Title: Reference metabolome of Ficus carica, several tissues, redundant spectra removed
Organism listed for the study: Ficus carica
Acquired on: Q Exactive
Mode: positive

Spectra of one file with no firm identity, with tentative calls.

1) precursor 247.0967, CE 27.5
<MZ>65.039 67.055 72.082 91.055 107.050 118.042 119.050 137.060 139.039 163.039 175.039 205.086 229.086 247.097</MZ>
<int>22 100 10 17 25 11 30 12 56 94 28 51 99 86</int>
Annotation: Likely formula C14H14O4 ([M+H]+, ion C14H15O4+). (p = 0.84).
Peaks: 65.039 C5H5+ loss of C9H10O4; 67.055 C5H7+ loss of C9H8O4; 91.055 C7H7+ loss of C7H8O4; 107.050 C7H7O+ loss of C7H8O3; 118.042 C8H6O+•; 119.050 C8H7O+ loss of C6H8O3; 137.060 C8H9O2+ loss of C6H6O2; 139.039 C7H7O3+ loss of C7H8O; 163.039 C9H7O3+ loss of C5H8O; 175.039 C10H7O3+ loss of C4H8O; 205.086 C12H13O3+ loss of C2H2O; 229.086 C14H13O3+ loss of H2O; 247.097 precursor

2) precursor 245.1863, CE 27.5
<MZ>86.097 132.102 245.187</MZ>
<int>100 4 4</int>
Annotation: Tentatively H-Leu-Ile-OH, CCC(C)C(NC(=O)C(N)CC(C)C)C(=O)O or a related isomer (C12H24N2O3, [M+H]+). Class: Carboxylic acids and derivatives. (p = 0.57).
Peaks: 86.097 C5H12N+ loss of C7H13NO3; 245.187 precursor

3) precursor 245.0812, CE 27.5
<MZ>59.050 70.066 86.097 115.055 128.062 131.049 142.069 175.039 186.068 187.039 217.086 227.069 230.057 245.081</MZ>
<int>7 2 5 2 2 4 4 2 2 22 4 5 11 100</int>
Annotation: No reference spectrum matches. Formula: undetermined. Precursor loses CO to 217.086. By mass alone: 115.055 C9H7+, 86.097 C5H12N+. Commonly read as 86.097 (leucine or isoleucine immonium), though other structures fit.

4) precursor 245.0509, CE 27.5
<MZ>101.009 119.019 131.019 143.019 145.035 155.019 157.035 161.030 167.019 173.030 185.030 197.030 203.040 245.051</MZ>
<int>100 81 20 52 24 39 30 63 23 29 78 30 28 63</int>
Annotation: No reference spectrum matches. Formula: undetermined. Precursor loses C2H2O to 203.040, C2H4O2 to 185.030.

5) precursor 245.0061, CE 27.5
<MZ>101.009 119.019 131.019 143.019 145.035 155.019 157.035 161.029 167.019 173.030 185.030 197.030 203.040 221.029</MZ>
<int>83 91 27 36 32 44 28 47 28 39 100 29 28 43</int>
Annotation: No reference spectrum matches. Formula: undetermined.

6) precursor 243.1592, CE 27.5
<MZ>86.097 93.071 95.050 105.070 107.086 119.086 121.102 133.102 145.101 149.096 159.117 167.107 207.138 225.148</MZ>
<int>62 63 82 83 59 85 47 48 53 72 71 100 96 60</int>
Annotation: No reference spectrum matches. Formula: undetermined. Precursor loses H2O to 225.148, 2 H2O to 207.138. By mass alone: 121.102 C9H13+, 107.086 C8H11+, 95.050 C6H7O+, 93.071 C7H9+.

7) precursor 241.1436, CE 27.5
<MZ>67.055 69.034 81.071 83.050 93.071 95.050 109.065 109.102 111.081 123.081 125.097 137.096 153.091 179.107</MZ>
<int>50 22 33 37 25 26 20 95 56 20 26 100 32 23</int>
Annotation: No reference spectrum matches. Formula: undetermined. Precursor loses C5H8O4 to 109.102. By mass alone: 137.096 C9H13O+, 125.097 C8H13O+, 123.081 C8H11O+, 111.081 C7H11O+, 109.102 C8H13+, 109.065 C7H9O+, 95.050 C6H7O+, 93.071 C7H9+.

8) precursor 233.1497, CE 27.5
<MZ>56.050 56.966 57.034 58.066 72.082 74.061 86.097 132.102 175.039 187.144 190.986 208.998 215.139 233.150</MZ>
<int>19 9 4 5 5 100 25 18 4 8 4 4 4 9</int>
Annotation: Likely formula C10H20N2O4 ([M+H]+, ion C10H21N2O4+). Class: Carboxylic acids and derivatives. (p = 0.97).
Ranked candidates for C10H20N2O4 [M+H]+: Threonylleucine, CC(C)CC(NC(=O)C(N)C(C)O)C(=O)O: 0.30; Thr-Ile, CCC(C)C(NC(=O)C(N)C(C)O)C(=O)O: 0.10; not listed: 0.60
Peaks: 56.050 C3H6N+ loss of C7H15NO4; 58.066 C3H8N+ loss of C7H13NO4; 72.082 C4H10N+ loss of C6H11NO4; 74.061 C3H8NO+ loss of C7H13NO3; 86.097 C5H12N+ loss of C5H9NO4; 132.102 C6H14NO2+ loss of C4H7NO2; 187.144 C9H19N2O2+ loss of CH2O2; 215.139 C10H19N2O3+ loss of H2O; 233.150 precursor

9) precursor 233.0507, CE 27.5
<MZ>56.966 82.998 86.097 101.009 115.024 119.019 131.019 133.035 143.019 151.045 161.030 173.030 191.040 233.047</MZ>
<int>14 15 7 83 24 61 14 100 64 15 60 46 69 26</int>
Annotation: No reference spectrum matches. Formula: undetermined. Precursor loses C2H2O to 191.040, C2H4O2 to 173.030, C5H8O4 to 101.009.

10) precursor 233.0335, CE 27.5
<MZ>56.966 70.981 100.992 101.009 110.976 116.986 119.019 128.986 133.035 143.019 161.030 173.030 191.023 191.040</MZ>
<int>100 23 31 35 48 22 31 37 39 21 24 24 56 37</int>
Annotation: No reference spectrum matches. Formula: undetermined. Precursor loses C2H2O to 191.023, C5H8O4 to 100.992, C6H10O5 to 70.981.

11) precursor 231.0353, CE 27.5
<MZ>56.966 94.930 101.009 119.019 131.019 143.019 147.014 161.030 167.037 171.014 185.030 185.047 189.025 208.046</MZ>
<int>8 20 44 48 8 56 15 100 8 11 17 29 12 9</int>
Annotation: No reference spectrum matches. Formula: undetermined. Precursor loses C2H2O to 189.025, CH2O2 to 185.030, C2H4O2 to 171.014.

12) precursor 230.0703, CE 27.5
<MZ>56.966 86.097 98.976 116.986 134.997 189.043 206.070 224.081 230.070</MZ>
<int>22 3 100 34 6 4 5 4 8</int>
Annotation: Likely calcium adduct ion: CaC8H16NO4+. (p = 0.90)

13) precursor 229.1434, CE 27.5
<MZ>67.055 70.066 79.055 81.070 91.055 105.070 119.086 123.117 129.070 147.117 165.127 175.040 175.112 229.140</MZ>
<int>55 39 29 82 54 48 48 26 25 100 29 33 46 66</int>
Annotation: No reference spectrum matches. Formula: undetermined. Precursor loses 3 H2O to 175.112, CH2O2 + H2O to 165.127. By mass alone: 123.117 C9H15+, 81.070 C6H9+, 79.055 C6H7+.

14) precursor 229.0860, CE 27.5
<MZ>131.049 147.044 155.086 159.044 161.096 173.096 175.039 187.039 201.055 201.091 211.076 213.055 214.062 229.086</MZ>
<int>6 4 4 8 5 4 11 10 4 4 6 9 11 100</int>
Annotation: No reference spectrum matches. Formula: undetermined. Precursor loses H2O to 211.076, CO to 201.091, C3H6 to 187.039, C2H2O3 to 155.086. By mass alone: 155.086 C12H11+.

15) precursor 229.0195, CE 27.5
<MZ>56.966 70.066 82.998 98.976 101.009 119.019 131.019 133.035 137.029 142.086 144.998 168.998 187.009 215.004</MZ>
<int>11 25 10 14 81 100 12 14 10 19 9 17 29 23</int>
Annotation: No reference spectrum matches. Formula: undetermined. Precursor loses C2H2O to 187.009, C2H4O2 to 168.998.

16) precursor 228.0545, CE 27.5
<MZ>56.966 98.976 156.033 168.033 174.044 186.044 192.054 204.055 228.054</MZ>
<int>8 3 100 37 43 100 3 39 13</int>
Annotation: Likely calcium adduct ion: CaC8H14NO4+. (p = 0.89)

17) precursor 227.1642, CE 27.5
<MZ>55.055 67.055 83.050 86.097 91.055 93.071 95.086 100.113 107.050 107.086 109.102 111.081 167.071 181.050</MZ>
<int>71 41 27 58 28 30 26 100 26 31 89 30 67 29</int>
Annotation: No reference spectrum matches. Formula: undetermined. By mass alone: 111.081 C7H11O+, 109.102 C8H13+, 107.086 C8H11+, 95.086 C7H11+, 93.071 C7H9+.

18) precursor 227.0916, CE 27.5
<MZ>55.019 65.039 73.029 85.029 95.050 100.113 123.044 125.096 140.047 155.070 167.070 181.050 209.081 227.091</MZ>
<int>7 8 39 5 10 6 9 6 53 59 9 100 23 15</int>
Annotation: Tentatively COc1cc(C(=O)CCO)cc(OC)c1O (C11H14O5, [M+H]+). Class: Organooxygen compounds. (p = 0.67).
Ranked candidates for C11H14O5 [M+H]+: COc1cc(C(=O)CCO)cc(OC)c1O: 0.67; not listed: 0.33
Peaks: 55.019 C3H3O+ loss of C8H12O4; 65.039 C5H5+ loss of C6H10O5; 73.029 C3H5O2+ loss of C8H10O3; 85.029 C4H5O2+ loss of C7H10O3; 95.050 C6H7O+ loss of C5H8O4; 123.044 C7H7O2+ loss of C4H8O3; 125.096 C8H13O+ loss of C3H2O4; 140.047 C7H8O3+•; 155.070 C8H11O3+ loss of C3H4O2; 167.070 C9H11O3+ loss of C2H4O2; 181.050 C9H9O4+ loss of C2H6O; 209.081 C11H13O4+ loss of H2O; 227.091 precursor

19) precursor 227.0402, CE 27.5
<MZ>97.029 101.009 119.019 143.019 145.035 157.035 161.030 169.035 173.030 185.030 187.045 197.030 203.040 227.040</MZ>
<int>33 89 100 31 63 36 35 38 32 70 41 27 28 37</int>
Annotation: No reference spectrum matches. Formula: undetermined. Precursor loses CH2O to 197.030, C2H2O to 185.030.

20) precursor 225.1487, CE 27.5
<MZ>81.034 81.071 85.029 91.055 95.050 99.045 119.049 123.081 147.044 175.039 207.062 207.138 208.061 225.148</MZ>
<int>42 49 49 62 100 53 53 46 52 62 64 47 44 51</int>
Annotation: Likely formula C13H20O3 ([M+H]+, ion C13H21O3+). (p = 0.73).
Peaks: 81.034 C5H5O+ loss of C8H16O2; 81.071 C6H9+ loss of C7H12O3; 85.029 C4H5O2+ loss of C9H16O; 91.055 C7H7+ loss of C6H14O3; 95.050 C6H7O+ loss of C7H14O2; 99.045 C5H7O2+ loss of C8H14O; 119.049 C8H7O+ loss of C5H14O2; 123.081 C8H11O+ loss of C5H10O2; 207.138 C13H19O2+ loss of H2O; 225.148 precursor

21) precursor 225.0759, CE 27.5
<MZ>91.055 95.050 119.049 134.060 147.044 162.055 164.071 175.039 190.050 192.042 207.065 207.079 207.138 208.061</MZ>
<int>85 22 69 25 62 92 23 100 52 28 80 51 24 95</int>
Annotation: [M+H]+ of C11H12O5; probably Sinapic acid, COc1cc(C=CC(=O)O)cc(OC)c1O or a near isomer. (p = 0.83).
Ranked candidates for C11H12O5 [M+H]+: Sinapic acid, COc1cc(C=CC(=O)O)cc(OC)c1O: 0.26; not listed: 0.74
Peaks: 91.055 C7H7+ loss of C4H6O5; 95.050 C6H7O+ loss of C5H6O4; 119.049 C8H7O+ loss of C3H6O4; 147.044 C9H7O2+ loss of C2H6O3; 175.039 C10H7O3+ loss of CH6O2; 192.042 C10H8O4+•; 207.065 C11H11O4+ loss of H2O

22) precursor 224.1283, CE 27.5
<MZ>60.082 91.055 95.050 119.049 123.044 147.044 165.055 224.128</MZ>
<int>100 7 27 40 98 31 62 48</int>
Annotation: [M]+ of C12H18NO3, probably tyrosine betaine, C[N+](C)(C)C(Cc1ccc(O)cc1)C(=O)O. Class: Carboxylic acids and derivatives. (p = 0.75).
Ranked candidates for C12H18NO3 [M]+: tyrosine betaine, C[N+](C)(C)C(Cc1ccc(O)cc1)C(=O)O: 0.75; not listed: 0.25
Peaks: 60.082 C3H10N+ protonated trimethylamine; 91.055 C7H7+ benzyl/tropylium; 95.050 C6H7O+ from *c1ccc(O)cc1; 119.049 C8H7O+ loss of C4H11NO2; 123.044 C7H7O2+ loss of C5H11NO; 147.044 C9H7O2+ loss of C3H11NO; 165.055 C9H9O3+ from *C(Cc1ccc(O)cc1)C(=O)O; 224.128 precursor

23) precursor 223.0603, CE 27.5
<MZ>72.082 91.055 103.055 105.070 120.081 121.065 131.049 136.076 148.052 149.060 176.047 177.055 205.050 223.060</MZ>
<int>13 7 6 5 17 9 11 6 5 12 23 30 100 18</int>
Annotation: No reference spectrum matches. Formula: undetermined. Precursor loses H2O to 205.050, CH2O2 to 177.055, C2H2O3 to 149.060. By mass alone: 121.065 C8H9O+, 103.055 C8H7+, 91.055 C7H7+.

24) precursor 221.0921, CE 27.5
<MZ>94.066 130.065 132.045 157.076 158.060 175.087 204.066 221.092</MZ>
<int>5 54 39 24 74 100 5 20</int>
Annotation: Tentatively Oxindolylalanine, NC(CC1C(=O)Nc2ccccc21)C(=O)O (C11H12N2O3, [M+H]+). Class: Indoles and derivatives. (p = 0.64).
Ranked candidates for C11H12N2O3 [M+H]+: Oxindolylalanine, NC(CC1C(=O)Nc2ccccc21)C(=O)O: 0.64; O=C(O)C1CC2c3ccccc3NOC2N1: 0.04; 2-(3-amino-2-oxo-3,4-dihydro-1H-quinolin-4-yl)acetic acid, NC1C(=O)Nc2ccccc2C1CC(=O)O: 0.04; O=C(O)C1CC2(O)c3ccccc3NC2N1: 0.03; not listed: 0.25
Peaks: 94.066 C6H8N+ loss of C5H5NO3; 130.065 C9H8N+ loss of C2H5NO3; 132.045 C8H6NO+ loss of C3H7NO2; 157.076 C10H9N2+ loss of CH2O2 + H2O; 158.060 C10H8NO+ loss of CH5NO2; 175.087 C10H11N2O+ loss of CH2O2; 204.066 C11H10NO3+ loss of NH3; 221.092 precursor

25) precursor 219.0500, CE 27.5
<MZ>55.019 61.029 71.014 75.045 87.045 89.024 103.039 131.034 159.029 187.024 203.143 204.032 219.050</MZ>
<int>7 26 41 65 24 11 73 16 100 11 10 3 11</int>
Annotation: Likely formula C8H10O7 ([M+H]+, ion C8H11O7+). (p = 0.74).
Peaks: 55.019 C3H3O+ loss of C5H8O6; 61.029 C2H5O2+ loss of C6H6O5; 71.014 C3H3O2+ loss of C5H8O5; 75.045 C3H7O2+ loss of C5H4O5; 87.045 C4H7O2+ loss of C4H4O5; 89.024 C3H5O3+ loss of C5H6O4; 103.039 C4H7O3+ loss of C4H4O4; 131.034 C5H7O4+ loss of C3H4O3; 159.029 C6H7O5+ loss of C2H4O2; 187.024 C7H7O6+ loss of CH4O; 219.050 precursor

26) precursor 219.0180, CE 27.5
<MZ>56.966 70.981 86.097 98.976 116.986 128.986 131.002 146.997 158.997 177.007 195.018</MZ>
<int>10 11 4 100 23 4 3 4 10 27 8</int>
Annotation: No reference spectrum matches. Tentative formulas, best first: C4H13O6P2+ 0.21. Precursor loses C2H2O to 177.007, C6H10O5 to 56.966.

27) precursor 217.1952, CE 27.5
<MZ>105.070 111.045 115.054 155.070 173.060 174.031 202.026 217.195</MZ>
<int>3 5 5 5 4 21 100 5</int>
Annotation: Tentative composition C16H25+. The call may need more than this one scan.

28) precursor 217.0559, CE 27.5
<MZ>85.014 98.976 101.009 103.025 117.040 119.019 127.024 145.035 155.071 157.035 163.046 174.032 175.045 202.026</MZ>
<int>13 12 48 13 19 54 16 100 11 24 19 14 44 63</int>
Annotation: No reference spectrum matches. Formula: undetermined. Precursor loses C2H2O to 175.045, C2H4O2 to 157.035, C5H8O4 to 85.014.

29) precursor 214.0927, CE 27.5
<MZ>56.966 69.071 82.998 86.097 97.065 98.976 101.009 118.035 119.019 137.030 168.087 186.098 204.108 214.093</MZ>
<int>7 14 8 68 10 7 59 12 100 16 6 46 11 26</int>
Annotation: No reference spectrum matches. Formula: undetermined. Precursor loses CO to 186.098.
